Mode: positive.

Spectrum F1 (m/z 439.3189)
MAJOR, >15%: m/z 69.0689 [C5H9+] 81.0689 [C6H9+] 83.0844 [C6H11+] 95.0854 [C7H11+] 107.0853 [C8H11+] 171.0801 [C12H11O+] 173.0957 [C12H13O+] 177.1633 [C13H21+] 187.1114 [C13H15O+] 225.1271 [C16H17O+]
Annotation: Tentative composition C29H43O3+. Retention 431 s.
Ranked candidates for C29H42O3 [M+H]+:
  CC(=O)OC(C)(C)CCCC(C)C1CCC2C3C=CC4=CC(=O)C=CC4(C)C3CCC12C 0.05
  CC(=O)OCC(C)CCCC(C)C1CCC2C3C=CC4=CC(=O)C=CC4(C)C3CCC12C 0.04
  CC(=O)OC(CCC(C)C1CCC2C3C=CC4=CC(=O)C=CC4(C)C3CCC12C)C(C)C 0.04
  other 0.87

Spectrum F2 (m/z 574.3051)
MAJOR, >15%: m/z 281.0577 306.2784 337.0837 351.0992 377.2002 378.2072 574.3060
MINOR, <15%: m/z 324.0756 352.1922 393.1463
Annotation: No annotation. Retention 431 s.

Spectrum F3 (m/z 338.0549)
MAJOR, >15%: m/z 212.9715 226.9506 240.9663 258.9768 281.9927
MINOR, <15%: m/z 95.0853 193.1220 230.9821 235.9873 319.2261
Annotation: Reads as inorganic or metal-containing ion. Retention 431 s.

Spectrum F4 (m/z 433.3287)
MAJOR, >15%: m/z 161.1320 [C12H17+] 255.2101 [C19H27+] 271.2050 [C19H27O+] 272.2084 273.2206 [C19H29O+] 414.3071 415.3186 [C27H43O3+ loss of H2O] 433.3293 [precursor]
MINOR, <15%: m/z 162.1354 274.2241
Annotation: Tentatively Barbourgenin, CC1C2C(CC3C4CCC5CC(O)CCC5(C)C4CCC32C)OC12CCC(CO)CO2 or a related isomer (C27H44O4, [M+H]+). Retention 433 s.

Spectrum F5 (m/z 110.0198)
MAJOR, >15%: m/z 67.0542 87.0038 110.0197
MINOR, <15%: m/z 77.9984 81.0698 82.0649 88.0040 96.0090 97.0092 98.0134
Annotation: Probably not a sample metabolite as such: magnesium adduct ion, MgC2H4N3O+. This scan alone may not settle the call. Retention 433 s.

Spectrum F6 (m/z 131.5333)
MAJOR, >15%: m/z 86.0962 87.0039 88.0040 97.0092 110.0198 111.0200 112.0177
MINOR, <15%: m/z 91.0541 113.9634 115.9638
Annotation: Unassigned. Retention 433 s.

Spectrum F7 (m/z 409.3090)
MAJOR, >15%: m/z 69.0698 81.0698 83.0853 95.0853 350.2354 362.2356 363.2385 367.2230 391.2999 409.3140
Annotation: Losses from the precursor: C3H9N to 350.2354. Fragments with one fitting formula: 95.0853 C7H11+, 83.0853 C6H11+, 81.0698 C6H9+, 69.0698 C5H9+. Retention 434 s.

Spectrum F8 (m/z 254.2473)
MAJOR, >15%: m/z 57.0701 [C4H9+] 69.0698 [C5H9+] 81.0697 [C6H9+] 83.0854 [C6H11+] 95.0853 [C7H11+] 97.1010 [C7H13+] 135.1166 [C10H15+] 219.2103 [C16H27+ loss of H2O + NH3] 237.2208 [C16H29O+ loss of NH3] 254.2472 [precursor]
Annotation: Ion C16H32NO+, likely [M+H]+ of C16H31NO; structure open. Likely class: Fatty Acyls. Retention 434 s.

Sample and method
Source: Alternaria
Acquired on: Q Exactive
Preparation in this study: 3 weeks solid Cheerios culture, ethyl acetate extraction, resuspended in 9:1 methanol-water with sulfadimethoxine; Vanquish C18 (Kinetex) reverse phase, Q Exactive Plus, positive ESI.
This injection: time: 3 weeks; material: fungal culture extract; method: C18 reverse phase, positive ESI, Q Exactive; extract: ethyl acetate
Title: Chemical and Genetic Fungal Diversity
Repository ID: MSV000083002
